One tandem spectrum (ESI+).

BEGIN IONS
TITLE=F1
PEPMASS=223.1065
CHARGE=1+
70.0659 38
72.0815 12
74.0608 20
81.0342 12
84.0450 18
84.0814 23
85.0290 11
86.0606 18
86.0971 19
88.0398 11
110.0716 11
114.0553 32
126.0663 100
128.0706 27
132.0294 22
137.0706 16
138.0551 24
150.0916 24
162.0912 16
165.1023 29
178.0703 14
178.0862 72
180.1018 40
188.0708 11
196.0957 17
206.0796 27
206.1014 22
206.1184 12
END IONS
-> Losses from the precursor: NH3 to 206.0796, HCN to 196.0957, HNCO to 180.1018, CH3NO to 178.0862. Fragments with one fitting formula: 165.1023 C9H13N2O+, 162.0912 C10H12NO+, 150.0916 C9H12NO+, 138.0551 C7H8NO2+, 137.0706 C7H9N2O+, 128.0706 C6H10NO2+, 114.0553 C5H8NO2+, 88.0398 C3H6NO2+, 86.0606 C4H8NO+, 85.0290 C4H5O2+. tR 2.5 min.

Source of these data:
Organism or sample type: Streptomyces clavuligerus
Study design: Streptomyces clavuligerus wild type and strains overexpressing frr, rpsL or rpsL variants (K88E, L90K, R94G) were grown on solid media and extracted with methanol or ethyl acetate. Untargeted LC-MS/MS and molecular networking were used to find specialized metabolites, including ones from silent gene clusters.
Genotype: wild type
Strain: ATCC 27064
Dataset: Streptomyces clavuligerus Lab
Keywords: Specialized metabolites
